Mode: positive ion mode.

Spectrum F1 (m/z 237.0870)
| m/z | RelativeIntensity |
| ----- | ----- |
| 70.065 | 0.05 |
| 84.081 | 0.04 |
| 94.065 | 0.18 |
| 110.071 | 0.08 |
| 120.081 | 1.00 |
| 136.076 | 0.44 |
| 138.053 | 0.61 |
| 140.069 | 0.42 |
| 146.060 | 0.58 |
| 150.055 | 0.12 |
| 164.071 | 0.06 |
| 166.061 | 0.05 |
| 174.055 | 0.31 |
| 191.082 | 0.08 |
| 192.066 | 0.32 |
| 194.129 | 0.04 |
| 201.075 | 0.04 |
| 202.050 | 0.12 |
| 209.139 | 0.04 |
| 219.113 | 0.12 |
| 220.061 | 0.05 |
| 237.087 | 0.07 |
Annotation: Likely Formylkynurenine, NC(CC(=O)c1ccccc1NC=O)C(=O)O (C11H12N2O4, [M+H]+). Estimated probability 0.74. Energy setting: 30.
Annotated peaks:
- 237.087 precursor
- 220.061 C11H10NO4+ loss of NH3
- 202.050 C11H8NO3+ loss of H2O + NH3
- 192.066 C10H10NO3+ loss of CH3NO
- 191.082 C10H11N2O2+ loss of CH2O2
- 174.055 C10H8NO2+ loss of CH5NO2
- 164.071 C9H10NO2+ (piece *CC(=O)c1ccccc1NC=O)
- 150.055 C8H8NO2+ (piece *C(=O)c1ccccc1NC=O)
- 146.060 C9H8NO+ loss of C2H5NO3
- 136.076 C8H10NO+
- 120.081 C8H10N+
- 94.065 C6H8N+
- 84.081 C5H10N+
- 70.065 C4H8N+
Ranked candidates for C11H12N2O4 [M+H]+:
- Formylkynurenine, NC(CC(=O)c1ccccc1NC=O)C(=O)O (74%)
- 4-(2-aminophenyl)-2-formamido-4-oxobutanoic acid, Nc1ccccc1C(=O)CC(NC=O)C(=O)O (11%)
- other (15%)

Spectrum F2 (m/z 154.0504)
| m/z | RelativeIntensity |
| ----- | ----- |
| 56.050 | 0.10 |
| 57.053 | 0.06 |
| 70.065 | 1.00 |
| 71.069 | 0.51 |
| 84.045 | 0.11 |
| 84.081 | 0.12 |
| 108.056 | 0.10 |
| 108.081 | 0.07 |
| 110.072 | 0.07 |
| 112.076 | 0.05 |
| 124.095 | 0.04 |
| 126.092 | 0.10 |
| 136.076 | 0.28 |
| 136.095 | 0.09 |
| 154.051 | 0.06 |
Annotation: Best ion formula, uncertain: C7H8NO3+. Energy setting: 40.

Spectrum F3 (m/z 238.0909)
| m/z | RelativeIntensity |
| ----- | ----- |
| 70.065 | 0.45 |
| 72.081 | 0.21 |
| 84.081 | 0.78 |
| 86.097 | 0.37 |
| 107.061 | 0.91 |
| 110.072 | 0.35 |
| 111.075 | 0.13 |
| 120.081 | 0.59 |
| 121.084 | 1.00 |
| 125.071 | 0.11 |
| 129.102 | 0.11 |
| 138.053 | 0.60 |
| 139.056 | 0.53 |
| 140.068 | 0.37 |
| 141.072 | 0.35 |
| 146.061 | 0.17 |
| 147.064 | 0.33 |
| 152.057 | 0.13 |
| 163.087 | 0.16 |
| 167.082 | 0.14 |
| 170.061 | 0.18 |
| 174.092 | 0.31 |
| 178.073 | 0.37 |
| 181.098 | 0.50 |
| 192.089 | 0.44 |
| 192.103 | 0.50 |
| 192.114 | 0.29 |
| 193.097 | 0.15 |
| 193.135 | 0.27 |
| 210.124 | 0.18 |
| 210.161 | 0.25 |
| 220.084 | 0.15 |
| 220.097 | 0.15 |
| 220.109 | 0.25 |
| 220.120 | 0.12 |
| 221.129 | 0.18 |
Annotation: Best ion formula, uncertain: C11H13N2O4+. What was isolated is the M+1 isotope of that ion. Energy setting: 30.

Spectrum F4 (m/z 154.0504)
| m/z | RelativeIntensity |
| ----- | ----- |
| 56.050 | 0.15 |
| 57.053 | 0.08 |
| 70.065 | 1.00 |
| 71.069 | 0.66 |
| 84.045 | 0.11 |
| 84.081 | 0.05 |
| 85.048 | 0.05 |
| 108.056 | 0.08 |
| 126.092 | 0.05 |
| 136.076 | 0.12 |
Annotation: Best ion formula, uncertain: C7H8NO3+. Estimated probability 0.74. Energy setting: 40.
Annotated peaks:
- 84.045 C4H6NO+ loss of C3H2O2
- 70.065 C4H8N+ loss of C3O3
- 56.050 C3H6N+ loss of C4H2O3

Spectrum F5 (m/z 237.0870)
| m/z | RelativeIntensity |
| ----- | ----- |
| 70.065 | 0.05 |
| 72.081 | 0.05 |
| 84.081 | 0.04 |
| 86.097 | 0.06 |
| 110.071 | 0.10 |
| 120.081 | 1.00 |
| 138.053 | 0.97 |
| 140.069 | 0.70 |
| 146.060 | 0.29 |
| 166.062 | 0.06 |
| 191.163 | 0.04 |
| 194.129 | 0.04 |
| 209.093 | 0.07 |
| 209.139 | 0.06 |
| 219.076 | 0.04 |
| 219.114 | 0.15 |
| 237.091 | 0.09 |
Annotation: Composition C11H13N2O4+; not identified further. This scan alone may not settle the call. Energy setting: 30.

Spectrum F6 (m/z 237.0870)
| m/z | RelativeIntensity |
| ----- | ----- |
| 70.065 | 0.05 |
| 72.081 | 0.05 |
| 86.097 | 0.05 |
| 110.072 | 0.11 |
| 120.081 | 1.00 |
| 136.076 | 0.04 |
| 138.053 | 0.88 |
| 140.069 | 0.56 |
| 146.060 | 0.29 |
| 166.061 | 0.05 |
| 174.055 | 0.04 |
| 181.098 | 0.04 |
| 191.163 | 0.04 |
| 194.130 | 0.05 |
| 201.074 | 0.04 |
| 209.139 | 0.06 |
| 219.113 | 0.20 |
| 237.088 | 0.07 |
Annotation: Best ion formula, uncertain: C11H13N2O4+. Energy setting: 30.

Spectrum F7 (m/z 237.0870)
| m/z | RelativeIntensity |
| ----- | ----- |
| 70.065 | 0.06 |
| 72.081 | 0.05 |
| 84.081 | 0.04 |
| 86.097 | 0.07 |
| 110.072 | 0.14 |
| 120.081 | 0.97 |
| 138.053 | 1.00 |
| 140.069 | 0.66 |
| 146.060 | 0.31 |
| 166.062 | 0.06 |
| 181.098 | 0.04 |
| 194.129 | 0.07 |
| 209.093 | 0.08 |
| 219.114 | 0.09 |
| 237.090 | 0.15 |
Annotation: Composition C11H13N2O4+; not identified further. This scan alone may not settle the call. Energy setting: 30.

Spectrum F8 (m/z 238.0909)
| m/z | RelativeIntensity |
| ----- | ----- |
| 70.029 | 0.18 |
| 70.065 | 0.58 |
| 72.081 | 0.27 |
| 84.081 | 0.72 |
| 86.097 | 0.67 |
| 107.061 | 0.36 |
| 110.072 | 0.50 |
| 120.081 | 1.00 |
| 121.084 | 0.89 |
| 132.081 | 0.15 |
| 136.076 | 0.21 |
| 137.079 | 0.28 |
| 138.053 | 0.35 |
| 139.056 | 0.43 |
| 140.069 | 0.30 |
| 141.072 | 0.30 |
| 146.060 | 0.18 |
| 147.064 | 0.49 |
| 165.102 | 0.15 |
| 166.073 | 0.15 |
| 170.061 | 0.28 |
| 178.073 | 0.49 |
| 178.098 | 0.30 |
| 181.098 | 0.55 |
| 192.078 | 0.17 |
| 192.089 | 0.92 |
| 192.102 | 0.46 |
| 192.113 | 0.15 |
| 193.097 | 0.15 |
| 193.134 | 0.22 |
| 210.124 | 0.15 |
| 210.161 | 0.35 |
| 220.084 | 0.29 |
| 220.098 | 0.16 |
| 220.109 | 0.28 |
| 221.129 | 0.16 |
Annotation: Best ion formula, uncertain: C11H13N2O4+. What was isolated is the M+1 isotope of that ion. Energy setting: 30.

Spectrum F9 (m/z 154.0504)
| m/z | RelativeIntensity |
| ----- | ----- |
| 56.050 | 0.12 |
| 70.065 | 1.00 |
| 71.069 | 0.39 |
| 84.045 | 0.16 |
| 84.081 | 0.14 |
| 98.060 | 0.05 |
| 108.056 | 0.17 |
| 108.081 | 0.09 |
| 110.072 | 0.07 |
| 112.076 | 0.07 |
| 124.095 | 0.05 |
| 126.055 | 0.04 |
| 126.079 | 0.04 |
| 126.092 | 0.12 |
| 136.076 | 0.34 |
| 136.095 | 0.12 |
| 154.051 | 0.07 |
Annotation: Best ion formula, uncertain: C7H8NO3+. Estimated probability 0.74. Energy setting: 40.
Annotated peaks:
- 154.051 precursor
- 126.055 C6H8NO2+ loss of CO
- 98.060 C5H8NO+ loss of C2O2
- 84.045 C4H6NO+ loss of C3H2O2
- 70.065 C4H8N+ loss of C3O3
- 56.050 C3H6N+ loss of C4H2O3

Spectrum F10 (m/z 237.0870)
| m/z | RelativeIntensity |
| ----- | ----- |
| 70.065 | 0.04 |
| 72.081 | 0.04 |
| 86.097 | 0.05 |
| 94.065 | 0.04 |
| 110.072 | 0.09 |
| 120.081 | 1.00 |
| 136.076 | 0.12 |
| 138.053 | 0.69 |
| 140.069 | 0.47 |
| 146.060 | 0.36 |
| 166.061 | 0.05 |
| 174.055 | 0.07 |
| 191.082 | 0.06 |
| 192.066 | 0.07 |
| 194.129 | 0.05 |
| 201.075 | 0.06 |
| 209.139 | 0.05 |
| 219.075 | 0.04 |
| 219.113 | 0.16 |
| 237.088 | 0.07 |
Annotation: Likely Formylkynurenine, NC(CC(=O)c1ccccc1NC=O)C(=O)O (C11H12N2O4, [M+H]+). Estimated probability 0.74. Energy setting: 30.
Annotated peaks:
- 237.088 precursor
- 192.066 C10H10NO3+ loss of CH3NO
- 191.082 C10H11N2O2+ loss of CH2O2
- 174.055 C10H8NO2+ loss of CH5NO2
- 146.060 C9H8NO+ loss of C2H5NO3
- 136.076 C8H10NO+
- 120.081 C8H10N+
- 94.065 C6H8N+
- 70.065 C4H8N+
Ranked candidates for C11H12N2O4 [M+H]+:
- Formylkynurenine, NC(CC(=O)c1ccccc1NC=O)C(=O)O (74%)
- 4-(2-aminophenyl)-2-formamido-4-oxobutanoic acid, Nc1ccccc1C(=O)CC(NC=O)C(=O)O (11%)
- other (15%)

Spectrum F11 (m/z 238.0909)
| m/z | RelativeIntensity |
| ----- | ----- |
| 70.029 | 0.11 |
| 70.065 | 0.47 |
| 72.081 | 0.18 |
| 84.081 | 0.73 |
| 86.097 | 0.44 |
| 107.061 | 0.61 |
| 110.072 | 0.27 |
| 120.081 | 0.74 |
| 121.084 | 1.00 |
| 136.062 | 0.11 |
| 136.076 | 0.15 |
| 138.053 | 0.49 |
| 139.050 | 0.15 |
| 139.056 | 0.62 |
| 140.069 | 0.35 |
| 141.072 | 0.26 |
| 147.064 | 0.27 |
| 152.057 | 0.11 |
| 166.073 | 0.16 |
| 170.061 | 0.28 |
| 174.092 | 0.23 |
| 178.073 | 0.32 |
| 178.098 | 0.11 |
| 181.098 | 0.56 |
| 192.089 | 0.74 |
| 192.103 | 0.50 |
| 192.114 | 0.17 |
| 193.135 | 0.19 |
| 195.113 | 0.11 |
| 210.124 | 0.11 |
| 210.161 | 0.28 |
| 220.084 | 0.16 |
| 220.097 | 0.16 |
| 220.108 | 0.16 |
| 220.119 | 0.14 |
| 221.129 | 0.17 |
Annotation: Best ion formula, uncertain: C11H13N2O4+. What was isolated is the M+1 isotope of that ion. Energy setting: 30.

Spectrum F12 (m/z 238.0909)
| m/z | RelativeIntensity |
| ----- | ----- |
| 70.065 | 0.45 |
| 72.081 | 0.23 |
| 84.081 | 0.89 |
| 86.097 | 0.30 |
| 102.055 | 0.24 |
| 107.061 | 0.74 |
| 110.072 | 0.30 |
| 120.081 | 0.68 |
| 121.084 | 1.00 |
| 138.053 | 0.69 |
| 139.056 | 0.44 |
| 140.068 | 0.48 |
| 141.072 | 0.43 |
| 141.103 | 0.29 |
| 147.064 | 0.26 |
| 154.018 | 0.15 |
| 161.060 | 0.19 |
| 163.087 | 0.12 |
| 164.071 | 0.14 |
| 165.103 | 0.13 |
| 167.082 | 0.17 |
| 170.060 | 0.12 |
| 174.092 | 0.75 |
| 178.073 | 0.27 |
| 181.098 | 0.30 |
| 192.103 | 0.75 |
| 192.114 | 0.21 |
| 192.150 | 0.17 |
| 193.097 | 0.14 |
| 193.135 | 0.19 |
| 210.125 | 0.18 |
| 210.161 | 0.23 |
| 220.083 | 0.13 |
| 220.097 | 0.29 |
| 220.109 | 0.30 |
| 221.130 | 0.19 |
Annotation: Best ion formula, uncertain: C11H13N2O4+. What was isolated is the M+1 isotope of that ion. Energy setting: 30.

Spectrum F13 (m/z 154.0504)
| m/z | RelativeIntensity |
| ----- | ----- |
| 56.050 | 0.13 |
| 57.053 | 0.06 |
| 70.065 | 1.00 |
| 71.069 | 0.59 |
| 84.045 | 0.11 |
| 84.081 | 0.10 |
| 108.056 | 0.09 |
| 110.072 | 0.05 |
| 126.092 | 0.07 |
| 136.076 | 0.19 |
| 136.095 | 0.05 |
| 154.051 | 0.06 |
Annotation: Best ion formula, uncertain: C7H8NO3+. Estimated probability 0.74. Energy setting: 40.
Annotated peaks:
- 154.051 precursor
- 84.045 C4H6NO+ loss of C3H2O2
- 70.065 C4H8N+ loss of C3O3
- 56.050 C3H6N+ loss of C4H2O3

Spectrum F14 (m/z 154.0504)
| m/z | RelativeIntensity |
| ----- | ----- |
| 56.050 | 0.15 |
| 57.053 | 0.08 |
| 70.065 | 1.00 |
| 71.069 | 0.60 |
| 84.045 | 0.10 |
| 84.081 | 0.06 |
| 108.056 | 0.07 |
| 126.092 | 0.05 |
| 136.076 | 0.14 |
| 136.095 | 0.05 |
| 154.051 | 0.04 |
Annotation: Best ion formula, uncertain: C7H8NO3+. Estimated probability 0.74. Energy setting: 40.
Annotated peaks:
- 154.051 precursor
- 84.045 C4H6NO+ loss of C3H2O2
- 70.065 C4H8N+ loss of C3O3
- 56.050 C3H6N+ loss of C4H2O3

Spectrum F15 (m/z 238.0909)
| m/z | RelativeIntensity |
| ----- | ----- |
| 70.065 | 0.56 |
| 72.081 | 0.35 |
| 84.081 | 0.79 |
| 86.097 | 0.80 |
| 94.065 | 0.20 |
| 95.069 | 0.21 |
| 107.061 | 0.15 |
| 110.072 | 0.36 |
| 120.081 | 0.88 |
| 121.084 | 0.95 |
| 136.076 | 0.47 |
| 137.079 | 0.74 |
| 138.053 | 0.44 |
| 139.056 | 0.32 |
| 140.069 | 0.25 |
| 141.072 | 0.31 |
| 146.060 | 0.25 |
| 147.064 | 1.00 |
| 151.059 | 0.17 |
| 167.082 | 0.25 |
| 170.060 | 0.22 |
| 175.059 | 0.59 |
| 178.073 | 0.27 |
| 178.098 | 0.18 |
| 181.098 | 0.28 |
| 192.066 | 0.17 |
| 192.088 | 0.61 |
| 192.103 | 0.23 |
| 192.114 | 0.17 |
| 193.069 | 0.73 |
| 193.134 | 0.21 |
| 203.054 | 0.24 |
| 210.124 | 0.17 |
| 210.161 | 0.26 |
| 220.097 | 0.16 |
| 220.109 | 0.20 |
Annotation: Best ion formula, uncertain: C11H13N2O4+. What was isolated is the M+1 isotope of that ion. Energy setting: 30.

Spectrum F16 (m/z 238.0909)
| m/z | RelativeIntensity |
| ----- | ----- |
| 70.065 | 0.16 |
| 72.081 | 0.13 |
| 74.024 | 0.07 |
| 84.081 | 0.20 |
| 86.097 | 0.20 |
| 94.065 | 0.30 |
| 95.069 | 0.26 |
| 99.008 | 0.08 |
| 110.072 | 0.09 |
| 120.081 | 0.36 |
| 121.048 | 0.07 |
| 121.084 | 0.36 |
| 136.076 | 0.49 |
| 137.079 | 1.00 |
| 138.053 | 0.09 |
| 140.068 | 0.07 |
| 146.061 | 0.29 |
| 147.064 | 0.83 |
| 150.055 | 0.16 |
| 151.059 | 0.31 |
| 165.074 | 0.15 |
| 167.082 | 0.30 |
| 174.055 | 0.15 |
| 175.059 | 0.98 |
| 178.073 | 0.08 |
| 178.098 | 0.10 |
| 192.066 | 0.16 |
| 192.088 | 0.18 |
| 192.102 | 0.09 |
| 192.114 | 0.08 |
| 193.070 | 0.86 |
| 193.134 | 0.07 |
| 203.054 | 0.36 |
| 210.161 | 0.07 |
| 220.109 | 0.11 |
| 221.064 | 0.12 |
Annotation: Composition C11H13N2O4+; not identified further. What was isolated is the M+1 isotope of that ion. Energy setting: 30.

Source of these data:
Organism or sample type: Bacteroides uniformis
Mass spectrometer: Thermo Orbitrap Exploris 480
Material: culture supernatant
Strain: strain H4
Medium: tryptic soy broth
Sample metadata: sample source: Human gut bacteria; chromatography: Reversed phase; CORTECS UPLC T3 (50 x 2.1mm, 1.6um); condition: MECFS
Data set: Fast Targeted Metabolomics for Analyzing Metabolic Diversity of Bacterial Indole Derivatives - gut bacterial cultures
